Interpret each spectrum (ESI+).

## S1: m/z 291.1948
124.0755:100 273.1842:79[C18H25O2+ (loss of H2O)] 291.1946:52[precursor] 85.0647:37[C5H9O+] 207.1374:32[C13H19O2+ (loss of C5H8O)] 273.1483:30 189.1268:23[C13H17O+] 171.1165:21[C13H15+] 145.1008:21 245.1532:20[C16H21O2+ (loss of C2H6O)] 107.0854:19[C8H11+] 149.0959:18[C10H13O+] 119.0854:18[C9H11+] 157.1008:18[C12H13+] 159.1168:18[C12H15+] 133.1008:17 255.1735:17[C18H23O+ (loss of 2 H2O)] 231.1367:16[C15H19O2+ (loss of C3H8O)] 127.0751:16[C7H11O2+] 93.0696:16[C7H9+] 95.0854:16[C7H11+] 185.1322:16[C14H17+] 81.0698:15[C6H9+] 255.1365:14 191.1427:14[C13H19O+] 175.1113:14[C12H15O+] 173.1323:14[C13H17+] 83.0490:13[C5H7O+]
ID: Ion formula C18H27O3+; adduct and structure open. (p = 1.00). Retention time: 6.7 min.

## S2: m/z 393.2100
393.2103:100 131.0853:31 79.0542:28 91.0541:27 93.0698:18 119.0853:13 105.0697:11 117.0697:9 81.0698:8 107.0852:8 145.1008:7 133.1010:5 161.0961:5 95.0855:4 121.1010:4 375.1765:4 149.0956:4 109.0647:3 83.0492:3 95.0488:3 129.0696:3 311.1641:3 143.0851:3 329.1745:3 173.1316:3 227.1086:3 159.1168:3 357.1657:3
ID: Small ions: 173.1316 C13H17+, 159.1168 C12H15+, 149.0956 C10H13O+, 143.0851 C11H11+, 131.0853 C10H11+, 129.0696 C10H9+, 119.0853 C9H11+, 117.0697 C9H9+, 109.0647 C7H9O+, 107.0852 C8H11+, 105.0697 C8H9+, 95.0855 C7H11+, 95.0488 C6H7O+, 93.0698 C7H9+, 91.0541 C7H7+, 83.0492 C5H7O+, 81.0698 C6H9+, 79.0542 C6H7+. Possible markers: 91.0541 (benzyl or tropylium). Candidate ion formulas, none certain: C18H33O9+, score 0.47; C17H30N4NaO5+, score 0.10. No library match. Retention time: 6.8 min.

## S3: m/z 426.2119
391.1721:100 345.1690:66[C20H25O5+ (loss of CH7NO3)] 373.1603:51 409.1830:47 327.1581:40[C20H23O4+ (loss of CH9NO4)] 373.2044:36 385.1594:36 355.1903:28 299.1633:28[C19H23O3+] 363.1799:27[C20H27O6+ (loss of CH5NO2)] 391.2133:27 121.0643:26[C8H9O+] 327.1952:25 145.1009:25 345.2066:24 408.2317:23 107.0854:22[C8H11+] 95.0854:22[C7H11+] 331.1536:22[C19H23O5+ (loss of C2H9NO3)] 119.0851:21[C9H11+] 81.0700:20[C6H9+] 157.1007:20[C12H13+] 105.0698:20[C8H9+] 123.0798:20[C8H11O+] 355.1527:20[C21H23O5+ (loss of H9NO3)] 121.1011:19 133.1010:19 135.0801:18[C9H11O+]
ID: Ion C21H32NO8+, likely [M+NH4]+ of C21H28O8; structure open. (p = 0.92). Retention time: 6.8 min.

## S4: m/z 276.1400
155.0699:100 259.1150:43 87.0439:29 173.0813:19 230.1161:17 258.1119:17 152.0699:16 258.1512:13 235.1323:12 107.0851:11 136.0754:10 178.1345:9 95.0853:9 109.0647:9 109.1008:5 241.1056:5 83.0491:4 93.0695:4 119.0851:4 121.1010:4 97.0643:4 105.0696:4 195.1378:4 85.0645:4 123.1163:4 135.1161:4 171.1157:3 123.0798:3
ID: Small ions: 136.0754 C8H10NO+, 109.0647 C7H9O+, 107.0851 C8H11+, 95.0853 C7H11+. Formula: undetermined. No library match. Retention time: 6.8 min.

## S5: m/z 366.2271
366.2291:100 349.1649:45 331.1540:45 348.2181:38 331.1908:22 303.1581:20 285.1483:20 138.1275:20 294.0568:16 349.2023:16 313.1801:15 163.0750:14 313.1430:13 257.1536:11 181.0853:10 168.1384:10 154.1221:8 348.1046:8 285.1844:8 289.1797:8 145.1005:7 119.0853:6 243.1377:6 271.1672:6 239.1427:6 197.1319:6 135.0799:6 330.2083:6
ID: Precursor loses H2O + NH3 to 331.1908. Small ions: 168.1384 C10H18NO+, 154.1221 C9H16NO+, 138.1275 C9H16N+, 135.0799 C9H11O+, 119.0853 C9H11+. Formula: undetermined. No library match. Retention time: 6.9 min.

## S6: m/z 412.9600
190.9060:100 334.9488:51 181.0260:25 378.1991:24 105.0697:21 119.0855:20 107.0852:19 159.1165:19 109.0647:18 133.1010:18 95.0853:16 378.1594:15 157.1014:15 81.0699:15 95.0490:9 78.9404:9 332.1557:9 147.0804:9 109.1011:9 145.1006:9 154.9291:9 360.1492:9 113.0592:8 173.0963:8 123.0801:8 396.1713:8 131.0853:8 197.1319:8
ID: Small ions: 159.1165 C12H15+, 157.1014 C12H13+, 131.0853 C10H11+, 123.0801 C8H11O+, 119.0855 C9H11+, 113.0592 C6H9O2+, 109.1011 C8H13+, 109.0647 C7H9O+, 107.0852 C8H11+, 105.0697 C8H9+, 95.0853 C7H11+, 95.0490 C6H7O+, 81.0699 C6H9+. Formula: undetermined. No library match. Retention time: 6.9 min.

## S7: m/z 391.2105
391.2090:100[precursor] 177.0884:26 149.0233:19[C8H5O3+] 373.2019:15 207.0988:14 107.0855:8[C8H11+] 355.1891:8[C22H27O4+ (loss of 2 H2O)] 109.0647:7[C7H9O+] 373.1567:6 81.0699:6[C6H9+] 121.0642:6[C8H9O+] 131.0854:6[C10H11+] 149.0960:6[C10H13O+] 109.1011:5[C8H13+] 309.1840:5[C21H25O2+ (loss of CH6O4)] 95.0490:5[C6H7O+] 105.0700:5[C8H9+] 345.1686:5[C20H25O5+ (loss of C2H6O)] 93.0698:5[C7H9+] 327.1577:5[C20H23O4+ (loss of C2H8O2)] 119.0854:5[C9H11+] 145.1008:5 159.1166:5[C12H15+] 189.1271:5[C13H17O+] 135.0802:5[C9H11O+] 123.0803:5[C8H11O+] 199.1118:5[C14H15O+] 161.0960:5[C11H13O+]
ID: Ion formula C22H31O6+; adduct and structure open. This scan alone may not settle the call. (p = 0.95). Retention time: 6.9 min.

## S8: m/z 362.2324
362.2337:100[precursor] 344.2232:44 136.1118:39[C9H14N+] 93.0698:36[C7H9+] 345.1689:32 178.1222:32[C11H16NO+] 107.0853:25[C8H11+] 206.1534:24[C13H20NO+] 119.0854:23[C9H11+] 95.0854:23[C7H11+] 121.1010:18 149.0959:17[C10H13O+] 327.1594:16 147.0800:15[C10H11O+] 174.1272:15[C12H16N+] 161.0959:14[C11H13O+] 162.1273:14[C11H16N+] 150.1274:14[C10H16N+] 105.0697:14[C8H9+] 111.0802:14[C7H11O+] 91.0539:12[C7H7+] 145.1007:12 180.1375:11[C11H18NO+] 189.0905:11[C12H13O2+] 123.0800:11[C8H11O+] 81.0698:11[C6H9+] 188.1427:11[C13H18N+] 121.0648:10[C8H9O+]
ID: Ion C21H32NO4+, likely [M+H]+ of C21H31NO4; structure open. (p = 0.82). Retention time: 6.9 min.

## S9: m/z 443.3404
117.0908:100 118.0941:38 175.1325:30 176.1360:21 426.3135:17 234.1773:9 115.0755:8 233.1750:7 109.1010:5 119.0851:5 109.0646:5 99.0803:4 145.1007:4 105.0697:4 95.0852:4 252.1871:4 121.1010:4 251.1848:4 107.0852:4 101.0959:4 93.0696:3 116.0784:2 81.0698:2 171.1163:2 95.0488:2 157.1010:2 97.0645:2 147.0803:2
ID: Best ion formula, uncertain: C21H48NO8+. What was isolated is the M+1 isotope of that ion. (p = 0.64). Retention time: 7.0 min.

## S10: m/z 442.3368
117.0908:100[C6H13O2+] 175.1325:41[C9H19O3+] 233.1742:15[C12H25O4+] 425.3098:12[C21H45O8+ (loss of NH3)] 115.0751:9[C6H11O2+] 251.1847:6[C12H27O5+] 99.0803:4 101.0959:3 389.1954:2 291.2151:2 407.2115:2
ID: [M+NH4]+ of C21H44O8, probably PPG (7), CC(O)COC(C)COC(C)COC(C)COC(C)COC(C)COC(C)CO. Class: Organooxygen compounds. (p = 0.76). Retention time: 7.0 min.
Possible structures for C21H44O8 [M+NH4]+ (probability): PPG (7), CC(O)COC(C)COC(C)COC(C)COC(C)COC(C)COC(C)CO 0.76; CC(O)COCC(C)OCC(C)OCC(C)OCC(C)OCC(C)OCC(C)O 0.04; none of these 0.20

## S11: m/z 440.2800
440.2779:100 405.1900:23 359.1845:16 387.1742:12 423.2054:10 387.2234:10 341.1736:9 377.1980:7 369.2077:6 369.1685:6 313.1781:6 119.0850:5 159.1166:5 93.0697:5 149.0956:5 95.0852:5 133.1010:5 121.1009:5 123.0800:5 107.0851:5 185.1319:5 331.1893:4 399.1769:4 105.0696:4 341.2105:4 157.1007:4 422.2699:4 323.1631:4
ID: Precursor loses H2O to 422.2699. Small ions: 159.1166 C12H15+, 157.1007 C12H13+, 149.0956 C10H13O+, 123.0800 C8H11O+, 119.0850 C9H11+, 107.0851 C8H11+, 105.0696 C8H9+, 95.0852 C7H11+, 93.0697 C7H9+. Formula: undetermined. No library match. Retention time: 7.0 min.

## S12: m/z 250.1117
182.0491:100[C6H8N5S+ (loss of C5H8)] 250.1115:57[precursor] 194.0490:17[C7H8N5S+ (loss of C4H8)] 134.0458:4[C5H4N5+] 165.0226:3
ID: Tentatively N-(3-methylbut-2-enyl)-2-methylsulfanyl-7H-purin-6-amine, CSc1nc(NCC=C(C)C)c2[nH]cnc2n1 (C11H15N5S, [M+H]+). (p = 0.61). Retention time: 7.1 min.
Possible structures for C11H15N5S [M+H]+ (probability): N-(3-methylbut-2-enyl)-2-methylsulfanyl-7H-purin-6-amine, CSc1nc(NCC=C(C)C)c2[nH]cnc2n1 0.61; none of these 0.39

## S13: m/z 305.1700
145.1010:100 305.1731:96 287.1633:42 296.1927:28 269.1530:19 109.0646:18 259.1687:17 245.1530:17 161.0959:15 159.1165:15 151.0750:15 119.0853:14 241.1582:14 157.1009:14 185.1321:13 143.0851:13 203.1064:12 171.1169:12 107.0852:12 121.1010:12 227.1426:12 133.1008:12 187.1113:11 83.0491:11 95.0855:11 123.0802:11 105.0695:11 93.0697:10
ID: Likely calcium adduct ion: CaC13H31NO2S+. (p = 0.53). Retention time: 7.1 min.

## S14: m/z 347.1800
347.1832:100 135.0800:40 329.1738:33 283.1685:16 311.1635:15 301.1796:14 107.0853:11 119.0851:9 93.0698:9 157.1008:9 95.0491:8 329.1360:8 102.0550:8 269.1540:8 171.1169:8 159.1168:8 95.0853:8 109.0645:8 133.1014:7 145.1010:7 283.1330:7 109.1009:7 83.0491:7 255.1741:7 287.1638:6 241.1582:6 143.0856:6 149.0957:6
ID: Small ions: 171.1169 C13H15+, 159.1168 C12H15+, 157.1008 C12H13+, 149.0957 C10H13O+, 143.0856 C11H11+, 135.0800 C9H11O+, 119.0851 C9H11+, 109.1009 C8H13+, 109.0645 C7H9O+, 107.0853 C8H11+, 102.0550 C4H8NO2+, 95.0853 C7H11+, 95.0491 C6H7O+, 93.0698 C7H9+, 83.0491 C5H7O+. Formula: undetermined. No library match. Retention time: 7.1 min.

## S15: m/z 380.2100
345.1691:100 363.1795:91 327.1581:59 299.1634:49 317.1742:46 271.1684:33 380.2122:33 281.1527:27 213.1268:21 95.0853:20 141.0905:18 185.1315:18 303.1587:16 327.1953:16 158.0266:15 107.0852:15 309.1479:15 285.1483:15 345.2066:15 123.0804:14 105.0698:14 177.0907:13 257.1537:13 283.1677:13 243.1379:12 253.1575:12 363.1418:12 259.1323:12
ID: Small ions: 141.0905 C8H13O2+, 123.0804 C8H11O+, 107.0852 C8H11+, 105.0698 C8H9+, 95.0853 C7H11+. Formula: undetermined. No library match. Retention time: 7.1 min.

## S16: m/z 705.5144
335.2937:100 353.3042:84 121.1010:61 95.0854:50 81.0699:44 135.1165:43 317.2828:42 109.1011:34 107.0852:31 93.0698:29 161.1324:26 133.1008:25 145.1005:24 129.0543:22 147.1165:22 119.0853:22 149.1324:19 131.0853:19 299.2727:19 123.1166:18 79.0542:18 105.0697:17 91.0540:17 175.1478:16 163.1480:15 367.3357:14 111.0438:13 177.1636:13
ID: Candidate ion formulas, none certain: C38H73O11+, score 0.81. The first would be C38H72O11 as [M+H]+. Assuming C38H73O11+: main product ions: 367.3357 C27H43+, 353.3042 C22H41O3+, 335.2937 C22H39O2+, 317.2828 C22H37O+, 299.2727 C22H35+, 177.1636 C13H21+, 175.1478 C13H19+, 163.1480 C12H19+, 161.1324 C12H17+, 149.1324 C11H17+, 147.1165 C11H15+, 135.1165 C10H15+, 131.0853 C10H11+, 129.0543 C6H9O3+, 123.1166 C9H15+, 119.0853 C9H11+, 111.0438 C6H7O2+, 109.1011 C8H13+, 107.0852 C8H11+, 105.0697 C8H9+, 95.0854 C7H11+, 93.0698 C7H9+, 91.0540 C7H7+, 81.0699 C6H9+, 79.0542 C6H7+. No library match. Retention time: 7.2 min.

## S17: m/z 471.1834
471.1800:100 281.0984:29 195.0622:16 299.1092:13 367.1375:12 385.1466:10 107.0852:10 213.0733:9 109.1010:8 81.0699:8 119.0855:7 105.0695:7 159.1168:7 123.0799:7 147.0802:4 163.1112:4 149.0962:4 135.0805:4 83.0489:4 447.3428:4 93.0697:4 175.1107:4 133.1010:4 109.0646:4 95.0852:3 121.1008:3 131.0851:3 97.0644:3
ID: Small ions: 163.1112 C11H15O+, 159.1168 C12H15+, 149.0962 C10H13O+, 135.0805 C9H11O+, 131.0851 C10H11+, 123.0799 C8H11O+, 119.0855 C9H11+, 109.1010 C8H13+, 109.0646 C7H9O+, 107.0852 C8H11+, 105.0695 C8H9+, 97.0644 C6H9O+, 95.0852 C7H11+, 93.0697 C7H9+, 83.0489 C5H7O+, 81.0699 C6H9+. Candidate ion formulas, none certain: C20H32NaO11+, score 0.47. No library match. Retention time: 7.2 min.

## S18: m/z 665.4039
155.1064:100[C9H15O2+] 385.2155:73[C27H29O2+] 221.1532:72[C14H21O2+] 121.1009:63 239.1637:55[C14H23O3+] 137.0960:55[C9H13O+] 113.0957:45[C7H13O+] 403.2262:43[C27H31O3+] 133.1006:42 109.1010:38[C8H13+] 93.0699:38[C7H9+] 95.0856:36[C7H11+] 97.0646:35[C6H9O+] 119.0852:32[C9H11+] 135.1164:29[C10H15+] 167.1065:28[C10H15O2+] 105.0697:26[C8H9+] 145.1007:25 161.0958:25[C11H13O+] 107.0852:25[C8H11+] 203.1427:24[C14H19O+] 367.2054:23 163.1115:21[C11H15O+] 111.0801:20[C7H11O+] 149.0956:20[C10H13O+] 219.1377:19[C14H19O2+] 207.1160:19[C16H15+] 343.2056:18[C25H27O+]
ID: Best ion formula, uncertain: C40H57O8+. (p = 0.64). Retention time: 7.2 min.

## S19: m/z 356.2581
356.2578:100[precursor] 327.2307:15[C22H31O2+ (loss of CH3N)] 321.1684:14 339.1796:9 145.1011:8 303.1577:7 275.1632:7 148.1116:6[C10H14N+] 293.1738:5 185.1317:5[C14H17+] 119.0852:5[C9H11+] 159.1167:4[C12H15+] 93.0697:4[C7H9+] 199.1479:4[C15H19+] 95.0854:4[C7H11+] 257.1525:4[C17H21O2+ (loss of C6H13N)] 219.1376:4[C14H19O2+] 171.1167:4[C13H15+] 107.0852:4[C8H11+] 121.1011:4 261.1479:4 338.2468:3[C23H32NO+ (loss of H2O)] 143.0852:3[C11H11+] 133.1009:3 204.1748:3[C14H22N+] 197.1321:3[C15H17+] 173.1321:3[C13H17+] 109.1011:3[C8H13+]
ID: Ion C23H34NO2+, likely [M+H]+ of C23H33NO2; structure open. (p = 0.77). Retention time: 7.2 min.
